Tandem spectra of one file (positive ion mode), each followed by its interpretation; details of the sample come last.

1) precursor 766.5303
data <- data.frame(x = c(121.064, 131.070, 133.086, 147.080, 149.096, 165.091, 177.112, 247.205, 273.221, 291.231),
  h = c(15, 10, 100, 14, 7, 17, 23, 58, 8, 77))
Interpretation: [M+NH4]+ of C39H72O13; a weak lead is CCCCCCCCCc1ccc(OCCOCCOCCOCCOCCOCCOCCOCCOCCOCCOCCOCCO)cc1 or something close to it. Estimated probability 0.53. Observed at 6.5 min.
Annotated peaks: 291.231 = C19H31O2+ | 273.221 = C19H29O+ | 247.205 = C17H27O+ | 177.112 = C8H17O4+ | 165.091 = C10H13O2+ | 149.096 = C10H13O+ | 147.080 = C10H11O+ | 133.086 = C6H13O3+ | 131.070 = C6H11O3+ | 121.064 = C8H9O+
Candidates for C39H72O13 [M+NH4]+, with the chance of each: CCCCCCCCCc1ccc(OCCOCCOCCOCCOCCOCCOCCOCCOCCOCCOCCOCCO)cc1: 0.36 | CCC(C)CCC(CC)c1ccc(OCCOCCOCCOCCOCCOCCOCCOCCOCCOCCOCCOCCO)cc1: 0.04 | CCCCCCC(C)(C)c1ccc(OCCOCCOCCOCCOCCOCCOCCOCCOCCOCCOCCOCCO)cc1: 0.03 | none of these: 0.57

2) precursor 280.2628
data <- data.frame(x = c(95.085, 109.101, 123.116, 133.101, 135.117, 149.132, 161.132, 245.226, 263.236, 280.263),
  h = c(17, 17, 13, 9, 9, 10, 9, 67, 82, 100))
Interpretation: Tentatively the lipid FA 18:2 amide (C18H33NO, [M+H]+). Estimated probability 0.68. Observed at 6.2 min.
Annotated peaks: 280.263 = C18H34NO+ precursor | 263.236 = C18H31O+ loss of NH3 | 245.226 = C18H29+ loss of H2O + NH3 | 149.132 = C11H17+ | 135.117 = C10H15+ | 133.101 = C10H13+ | 123.116 = C9H15+ | 109.101 = C8H13+ | 95.085 = C7H11+

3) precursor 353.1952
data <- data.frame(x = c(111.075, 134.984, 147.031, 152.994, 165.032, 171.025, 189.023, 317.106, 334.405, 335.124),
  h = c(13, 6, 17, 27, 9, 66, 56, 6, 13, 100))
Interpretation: Ion formula C19H29O6+; adduct and structure open. A better scan would help confirm this. Some main peaks are unassigned, so the spectrum may be mixed. Observed at 6.7 min.

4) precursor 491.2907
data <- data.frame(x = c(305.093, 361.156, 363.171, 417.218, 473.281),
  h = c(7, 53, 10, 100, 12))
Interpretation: Losses from the precursor: H2O to 473.281. Formula candidates: C28H44O5P+ (score 0.63, explains 100%); C27H43N2O4S+ (score 0.10, explains 97%). If right, neutral C28H43O5P, [M+H]+. Under C28H44O5P+: fragment formulas: 473.281 C28H42O4P+, 417.218 C24H34O4P+, 363.171 C20H28O4P+, 361.156 C20H26O4P+, 305.093 C16H18O4P+. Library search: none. Observed at 6.2 min.

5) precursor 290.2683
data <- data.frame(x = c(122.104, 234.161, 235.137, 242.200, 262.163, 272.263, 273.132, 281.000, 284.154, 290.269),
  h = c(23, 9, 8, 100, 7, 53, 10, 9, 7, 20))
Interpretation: Best ion formula, uncertain: C16H36NO3+. A better scan would help confirm this. Some main peaks are unassigned, so the spectrum may be mixed. Observed at 6.7 min.

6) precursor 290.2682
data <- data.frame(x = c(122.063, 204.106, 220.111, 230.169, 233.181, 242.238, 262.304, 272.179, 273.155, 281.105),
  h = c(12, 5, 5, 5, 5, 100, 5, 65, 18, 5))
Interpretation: Best ion formula, uncertain: C16H36NO3+. Some main peaks are unassigned, so the spectrum may be mixed. Observed at 6.4 min.

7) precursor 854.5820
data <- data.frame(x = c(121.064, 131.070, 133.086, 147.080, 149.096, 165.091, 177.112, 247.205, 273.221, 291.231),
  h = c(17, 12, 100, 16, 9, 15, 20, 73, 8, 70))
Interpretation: [M+NH4]+ of C43H80O15; a weak lead is CCCCCCCCCc1ccc(OCCOCCOCCOCCOCCOCCOCCOCCOCCOCCOCCOCCOCCOCCO)cc1 or something close to it. Likely class: Phenol ethers. Estimated probability 0.52. Observed at 6.4 min.
Annotated peaks: 291.231 = C19H31O2+ | 273.221 = C19H29O+ | 247.205 = C17H27O+ | 177.112 = C8H17O4+ | 165.091 = C10H13O2+ | 149.096 = C10H13O+ | 147.080 = C10H11O+ | 133.086 = C6H13O3+ | 131.070 = C6H11O3+ | 121.064 = C8H9O+
Candidates for C43H80O15 [M+NH4]+, with the chance of each: CCCCCCCCCc1ccc(OCCOCCOCCOCCOCCOCCOCCOCCOCCOCCOCCOCCOCCOCCO)cc1: 0.23 | CCC(C)CCC(CC)c1ccc(OCCOCCOCCOCCOCCOCCOCCOCCOCCOCCOCCOCCOCCOCCO)cc1: 0.04 | CCCCCCC(C)(C)c1ccc(OCCOCCOCCOCCOCCOCCOCCOCCOCCOCCOCCOCCOCCOCCO)cc1: 0.03 | none of these: 0.70

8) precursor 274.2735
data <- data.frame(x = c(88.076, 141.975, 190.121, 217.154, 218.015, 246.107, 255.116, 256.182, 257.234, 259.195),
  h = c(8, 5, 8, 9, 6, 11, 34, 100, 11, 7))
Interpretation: Best ion formula, uncertain: C16H36NO2+. Some main peaks are unassigned, so the spectrum may be mixed. Observed at 6.4 min.

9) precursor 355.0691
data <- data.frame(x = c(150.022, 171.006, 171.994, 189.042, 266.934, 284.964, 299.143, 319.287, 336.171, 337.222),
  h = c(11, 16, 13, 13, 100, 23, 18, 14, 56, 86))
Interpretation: Reads as siloxane background ion. A better scan would help confirm this. Estimated probability 0.93. Observed at 6.6 min.

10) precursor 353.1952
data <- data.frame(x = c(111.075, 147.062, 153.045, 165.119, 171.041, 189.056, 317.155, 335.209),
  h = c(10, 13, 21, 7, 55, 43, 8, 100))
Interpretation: Ion formula C19H29O6+; adduct and structure open. A better scan would help confirm this. Some main peaks are unassigned, so the spectrum may be mixed. Observed at 6.8 min.

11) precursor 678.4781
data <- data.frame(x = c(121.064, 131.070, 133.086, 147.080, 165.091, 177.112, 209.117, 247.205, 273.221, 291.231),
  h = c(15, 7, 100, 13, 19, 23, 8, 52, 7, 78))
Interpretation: [M+NH4]+ of C35H64O11; a weak lead is CCCCCCCCCc1ccc(OCCOCCOCCOCCOCCOCCOCCOCCOCCOCCO)cc1 or something close to it. Likely class: Phenol ethers. Estimated probability 0.53. Observed at 6.6 min.
Annotated peaks: 291.231 = C19H31O2+ | 273.221 = C19H29O+ | 247.205 = C17H27O+ | 209.117 = C12H17O3+ | 177.112 = C8H17O4+ | 165.091 = C10H13O2+ | 147.080 = C10H11O+ | 133.086 = C6H13O3+ | 131.070 = C6H11O3+ | 121.064 = C8H9O+
Candidates for C35H64O11 [M+NH4]+, with the chance of each: CCCCCCCCCc1ccc(OCCOCCOCCOCCOCCOCCOCCOCCOCCOCCO)cc1: 0.34 | CC(C)CC(C)CC(C)c1ccc(OCCOCCOCCOCCOCCOCCOCCOCCOCCOCCO)cc1: 0.06 | CCC(C)CCC(CC)c1ccc(OCCOCCOCCOCCOCCOCCOCCOCCOCCOCCO)cc1: 0.06 | CCCCCCC(C)(C)c1ccc(OCCOCCOCCOCCOCCOCCOCCOCCOCCOCCO)cc1: 0.04 | CC(C)CCCCCCc1ccc(OCCOCCOCCOCCOCCOCCOCCOCCOCCOCCO)cc1: 0.03 | none of these: 0.47

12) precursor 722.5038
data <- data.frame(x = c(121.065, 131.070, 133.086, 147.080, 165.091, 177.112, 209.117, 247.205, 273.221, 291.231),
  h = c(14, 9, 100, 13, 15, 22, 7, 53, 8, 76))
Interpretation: [M+NH4]+ of C37H68O12; a weak lead is CCCCCCCCCc1ccc(OCCOCCOCCOCCOCCOCCOCCOCCOCCOCCOCCO)cc1 or something close to it. Likely class: Phenol ethers. Estimated probability 0.53. Observed at 6.6 min.
Annotated peaks: 291.231 = C19H31O2+ | 273.221 = C19H29O+ | 247.205 = C17H27O+ | 209.117 = C12H17O3+ | 177.112 = C8H17O4+ | 165.091 = C10H13O2+ | 147.080 = C10H11O+ | 133.086 = C6H13O3+ | 131.070 = C6H11O3+ | 121.065 = C8H9O+
Candidates for C37H68O12 [M+NH4]+, with the chance of each: CCCCCCCCCc1ccc(OCCOCCOCCOCCOCCOCCOCCOCCOCCOCCOCCO)cc1: 0.39 | CCCCCCC(C)(C)c1ccc(OCCOCCOCCOCCOCCOCCOCCOCCOCCOCCOCCO)cc1: 0.05 | CCC(C)CCC(CC)c1ccc(OCCOCCOCCOCCOCCOCCOCCOCCOCCOCCOCCO)cc1: 0.05 | CCCCCC(C)(CC)c1ccc(OCCOCCOCCOCCOCCOCCOCCOCCOCCOCCOCCO)cc1: 0.04 | none of these: 0.47

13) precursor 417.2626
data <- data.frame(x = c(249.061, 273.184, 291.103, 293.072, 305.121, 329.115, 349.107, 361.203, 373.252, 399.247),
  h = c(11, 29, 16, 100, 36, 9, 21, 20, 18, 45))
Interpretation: Best ion formula, uncertain: C25H37O5+. Some main peaks are unassigned, so the spectrum may be mixed. Observed at 6.8 min.

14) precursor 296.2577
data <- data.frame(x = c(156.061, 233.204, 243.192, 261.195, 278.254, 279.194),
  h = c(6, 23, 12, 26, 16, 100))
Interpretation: Ion formula C18H34NO2+; adduct and structure open. A better scan would help confirm this. Some main peaks are unassigned, so the spectrum may be mixed. Observed at 6.7 min.

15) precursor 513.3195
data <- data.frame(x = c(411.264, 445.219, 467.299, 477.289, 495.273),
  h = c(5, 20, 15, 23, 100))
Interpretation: Ion formula C31H45O6+; adduct and structure open. A better scan would help confirm this. Some main peaks are unassigned, so the spectrum may be mixed. Observed at 6.4 min.

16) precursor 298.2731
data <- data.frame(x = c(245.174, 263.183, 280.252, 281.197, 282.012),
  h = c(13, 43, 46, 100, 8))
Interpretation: Ion formula C18H36NO2+; adduct and structure open. A better scan would help confirm this. Some main peaks are unassigned, so the spectrum may be mixed. Observed at 6.8 min.

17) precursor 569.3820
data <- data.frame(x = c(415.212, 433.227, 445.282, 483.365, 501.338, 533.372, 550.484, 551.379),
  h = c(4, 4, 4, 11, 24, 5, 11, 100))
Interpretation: Ion formula C35H53O6+; adduct and structure open. A better scan would help confirm this. Observed at 6.7 min.

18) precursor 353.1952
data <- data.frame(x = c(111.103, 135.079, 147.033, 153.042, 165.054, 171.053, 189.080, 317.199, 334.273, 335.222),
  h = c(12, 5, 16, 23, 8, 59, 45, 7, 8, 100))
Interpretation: Ion formula C19H29O6+; adduct and structure open. A better scan would help confirm this. Some main peaks are unassigned, so the spectrum may be mixed. Observed at 6.5 min.

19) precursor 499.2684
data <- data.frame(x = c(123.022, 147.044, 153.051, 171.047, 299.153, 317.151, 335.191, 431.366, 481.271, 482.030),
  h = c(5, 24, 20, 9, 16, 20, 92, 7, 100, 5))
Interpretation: Best ion formula, uncertain: C29H39O7+. A better scan would help confirm this. Some main peaks are unassigned, so the spectrum may be mixed. Observed at 6.5 min.

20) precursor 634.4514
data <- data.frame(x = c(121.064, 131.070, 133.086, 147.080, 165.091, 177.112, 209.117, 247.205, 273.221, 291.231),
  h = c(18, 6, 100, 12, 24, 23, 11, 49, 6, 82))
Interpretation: Tentatively Nonoxynol-9, CCCCCCCCCc1ccc(OCCOCCOCCOCCOCCOCCOCCOCCOCCO)cc1 (C33H60O10, [M+NH4]+). Likely class: Phenol ethers. Estimated probability 0.52. Observed at 6.8 min.
Annotated peaks: 291.231 = C19H31O2+ | 273.221 = C19H29O+ | 247.205 = C17H27O+ | 209.117 = C12H17O3+ | 177.112 = C8H17O4+ | 165.091 = C10H13O2+ | 147.080 = C10H11O+ | 133.086 = C6H13O3+ | 131.070 = C6H11O3+ | 121.064 = C8H9O+
Candidates for C33H60O10 [M+NH4]+, with the chance of each: Nonoxynol-9, CCCCCCCCCc1ccc(OCCOCCOCCOCCOCCOCCOCCOCCOCCO)cc1: 0.52 | CCC(C)CCC(CC)c1ccc(OCCOCCOCCOCCOCCOCCOCCOCCOCCO)cc1: 0.07 | CCC(C)CC(C)(CC)c1ccc(OCCOCCOCCOCCOCCOCCOCCOCCOCCO)cc1: 0.06 | CCCCCCC(C)(C)c1ccc(OCCOCCOCCOCCOCCOCCOCCOCCOCCO)cc1: 0.05 | none of these: 0.30

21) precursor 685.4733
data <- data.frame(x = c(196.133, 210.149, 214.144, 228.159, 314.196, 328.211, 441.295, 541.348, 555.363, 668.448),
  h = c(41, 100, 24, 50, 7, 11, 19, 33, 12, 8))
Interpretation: Likely formula C35H61N3O9 ([M+NH4]+, ion C35H65N4O9+). Likely class: Peptidomimetics. Estimated probability 0.98. Observed at 6.7 min.
Annotated peaks: 668.448 = C35H62N3O9+ loss of NH3 | 555.363 = C29H51N2O8+ | 541.348 = C28H49N2O8+ | 441.295 = C23H41N2O6+ | 328.211 = C17H30NO5+ | 314.196 = C16H28NO5+ | 228.159 = C12H22NO3+ | 214.144 = C11H20NO3+ | 210.149 = C12H20NO2+ | 196.133 = C11H18NO2+
Candidates for C35H61N3O9 [M+NH4]+, with the chance of each: Enniatin A1, CCC(C)C1C(=O)OC(C(C)C)C(=O)N(C)C(C(C)CC)C(=O)OC(C(C)C)C(=O)N(C)C(C(C)C)C(=O)OC(C(C)C)C(=O)N1C: 0.10 | CCC(C)C1C(=O)OC(C(C)C)C(=O)N(C)C(CC(C)C)C(=O)OC(C(C)C)C(=O)N(C)C(C(C)C)C(=O)OC(C(C)C)C(=O)N1C: 0.03 | none of these: 0.87

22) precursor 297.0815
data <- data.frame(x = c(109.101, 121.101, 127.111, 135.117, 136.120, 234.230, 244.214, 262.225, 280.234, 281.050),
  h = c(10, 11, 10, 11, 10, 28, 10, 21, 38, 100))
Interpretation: Formula: undetermined. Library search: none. Observed at 6.6 min.

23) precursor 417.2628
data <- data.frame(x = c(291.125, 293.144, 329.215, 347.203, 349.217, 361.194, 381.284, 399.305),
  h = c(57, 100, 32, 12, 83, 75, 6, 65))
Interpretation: Ion formula C25H37O5+; adduct and structure open. A better scan would help confirm this. Some main peaks are unassigned, so the spectrum may be mixed. Observed at 6.4 min.

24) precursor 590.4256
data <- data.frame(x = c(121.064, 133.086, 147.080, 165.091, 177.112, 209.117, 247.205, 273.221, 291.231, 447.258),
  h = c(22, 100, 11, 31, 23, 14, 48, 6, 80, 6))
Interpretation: [M+NH4]+ of C31H56O9; a weak lead is CCCCCCCCCc1ccc(OCCOCCOCCOCCOCCOCCOCCOCCO)cc1 or something close to it. Estimated probability 0.52. Observed at 6.8 min.
Annotated peaks: 447.258 = C22H39O9+ | 291.231 = C19H31O2+ | 273.221 = C19H29O+ | 247.205 = C17H27O+ | 209.117 = C12H17O3+ | 165.091 = C10H13O2+ | 147.080 = C10H11O+ | 121.064 = C8H9O+
Candidates for C31H56O9 [M+NH4]+, with the chance of each: CCCCCCCCCc1ccc(OCCOCCOCCOCCOCCOCCOCCOCCO)cc1: 0.32 | CCCCCCC(C)(C)c1ccc(OCCOCCOCCOCCOCCOCCOCCOCCO)cc1: 0.06 | CCC(C)CCC(CC)c1ccc(OCCOCCOCCOCCOCCOCCOCCOCCO)cc1: 0.04 | CCCCC(CCCC)c1ccc(OCCOCCOCCOCCOCCOCCOCCOCCO)cc1: 0.04 | CCCCCC(C)(CC)c1ccc(OCCOCCOCCOCCOCCOCCOCCOCCO)cc1: 0.03 | none of these: 0.51

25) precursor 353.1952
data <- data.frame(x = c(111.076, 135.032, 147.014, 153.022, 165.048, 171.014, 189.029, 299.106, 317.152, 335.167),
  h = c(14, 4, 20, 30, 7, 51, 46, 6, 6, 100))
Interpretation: Ion formula C19H29O6+; adduct and structure open. A better scan would help confirm this. Some main peaks are unassigned, so the spectrum may be mixed. Observed at 6.3 min.

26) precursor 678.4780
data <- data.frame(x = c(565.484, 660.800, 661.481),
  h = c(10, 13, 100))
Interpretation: Ion formula C35H68NO11+; adduct and structure open. A better scan would help confirm this. Observed at 6.5 min.

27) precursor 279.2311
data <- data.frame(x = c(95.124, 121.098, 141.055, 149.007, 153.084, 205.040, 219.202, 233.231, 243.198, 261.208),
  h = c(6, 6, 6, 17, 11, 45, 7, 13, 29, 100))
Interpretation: Best ion formula, uncertain: C18H31O2+. Some main peaks are unassigned, so the spectrum may be mixed. Observed at 6.2 min.

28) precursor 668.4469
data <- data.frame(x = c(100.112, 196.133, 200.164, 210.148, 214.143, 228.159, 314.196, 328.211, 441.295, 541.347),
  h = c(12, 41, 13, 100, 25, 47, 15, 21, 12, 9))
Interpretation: [M+H]+ of C35H61N3O9; a weak lead is CCC(C)C1C(=O)OC(C(C)C)C(=O)N(C)C(CC(C)C)C(=O)OC(C(C)C)C(=O)N(C)C(C(C)C)C(=O)OC(C(C)C)C(=O)N1C or something close to it. Estimated probability 0.52. Observed at 6.7 min.
Annotated peaks: 541.347 = C28H49N2O8+ | 441.295 = C23H41N2O6+ | 328.211 = C17H30NO5+ | 314.196 = C16H28NO5+ | 228.159 = C12H22NO3+ | 214.143 = C11H20NO3+ | 210.148 = C12H20NO2+ | 200.164 = C11H22NO2+ | 196.133 = C11H18NO2+ | 100.112 = C6H14N+
Candidates for C35H61N3O9 [M+H]+, with the chance of each: Enniatin A1, CCC(C)C1C(=O)OC(C(C)C)C(=O)N(C)C(C(C)CC)C(=O)OC(C(C)C)C(=O)N(C)C(C(C)C)C(=O)OC(C(C)C)C(=O)N1C: 0.30 | CCC(C)C1C(=O)OC(C(C)C)C(=O)N(C)C(CC(C)C)C(=O)OC(C(C)C)C(=O)N(C)C(C(C)C)C(=O)OC(C(C)C)C(=O)N1C: 0.07 | Enniatin E, CCC(C)C1C(=O)OC(C(C)C)C(=O)N(C)C(C(C)C)C(=O)OC(C(C)C)C(=O)N(C)C(CC(C)C)C(=O)OC(C(C)C)C(=O)N1C: 0.04 | CCC(C)C1C(=O)OC(C(C)C)C(=O)N(C)C(C(C)C)C(=O)OC(C(C)C)C(=O)N(C)C(C(C)C)C(=O)OC(CC(C)C)C(=O)N1C: 0.03 | none of these: 0.56

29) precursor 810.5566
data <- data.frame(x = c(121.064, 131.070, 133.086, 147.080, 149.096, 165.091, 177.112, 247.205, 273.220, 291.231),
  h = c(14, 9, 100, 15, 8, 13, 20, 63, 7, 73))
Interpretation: [M+NH4]+ of C41H76O14; a weak lead is CCCCCCCCCc1ccc(OCCOCCOCCOCCOCCOCCOCCOCCOCCOCCOCCOCCOCCO)cc1 or something close to it. Likely class: Phenol ethers. Estimated probability 0.53. Observed at 6.3 min.
Annotated peaks: 291.231 = C19H31O2+ | 273.220 = C19H29O+ | 247.205 = C17H27O+ | 177.112 = C8H17O4+ | 165.091 = C10H13O2+ | 149.096 = C10H13O+ | 147.080 = C10H11O+ | 133.086 = C6H13O3+ | 131.070 = C6H11O3+ | 121.064 = C8H9O+
Candidates for C41H76O14 [M+NH4]+, with the chance of each: CCCCCCCCCc1ccc(OCCOCCOCCOCCOCCOCCOCCOCCOCCOCCOCCOCCOCCO)cc1: 0.38 | CCC(C)CCC(CC)c1ccc(OCCOCCOCCOCCOCCOCCOCCOCCOCCOCCOCCOCCOCCO)cc1: 0.06 | CCCCCCC(C)(C)c1ccc(OCCOCCOCCOCCOCCOCCOCCOCCOCCOCCOCCOCCOCCO)cc1: 0.05 | CCCCCC(C)(CC)c1ccc(OCCOCCOCCOCCOCCOCCOCCOCCOCCOCCOCCOCCOCCO)cc1: 0.04 | none of these: 0.47

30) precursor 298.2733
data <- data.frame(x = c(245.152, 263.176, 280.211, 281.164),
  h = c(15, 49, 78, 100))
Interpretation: Ion formula C18H36NO2+; adduct and structure open. A better scan would help confirm this. Some main peaks are unassigned, so the spectrum may be mixed. Observed at 6.9 min.

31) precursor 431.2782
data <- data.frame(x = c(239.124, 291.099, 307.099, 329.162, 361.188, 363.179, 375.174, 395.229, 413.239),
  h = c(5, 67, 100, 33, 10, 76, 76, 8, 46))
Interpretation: Ion formula C26H39O5+; adduct and structure open. A better scan would help confirm this. Some main peaks are unassigned, so the spectrum may be mixed. Observed at 6.9 min.

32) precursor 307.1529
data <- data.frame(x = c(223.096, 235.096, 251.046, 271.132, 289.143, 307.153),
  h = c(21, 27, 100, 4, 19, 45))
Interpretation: Likely formula C17H22O5 ([M+H]+, ion C17H23O5+). Observed at 6.9 min.

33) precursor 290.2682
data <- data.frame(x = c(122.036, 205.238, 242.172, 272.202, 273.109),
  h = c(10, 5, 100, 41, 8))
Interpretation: Best ion formula, uncertain: C16H36NO3+. A better scan would help confirm this. Some main peaks are unassigned, so the spectrum may be mixed. Observed at 6.3 min.

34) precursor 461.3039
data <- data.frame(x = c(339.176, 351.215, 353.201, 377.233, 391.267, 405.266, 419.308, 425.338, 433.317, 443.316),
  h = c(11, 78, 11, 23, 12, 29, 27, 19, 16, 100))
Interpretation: Best ion formula, uncertain: C31H41O3+. Possibly formed in the source. Some main peaks are unassigned, so the spectrum may be mixed. Observed at 6.1 min.

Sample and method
Source given for the study: soil microbial community
Mass spectrometer: LTQ Orbitrap Velos Pro
Time: 0 min after wet-up
Treatment: dry soil, no rewetting
Material: arid grassland soil
Method: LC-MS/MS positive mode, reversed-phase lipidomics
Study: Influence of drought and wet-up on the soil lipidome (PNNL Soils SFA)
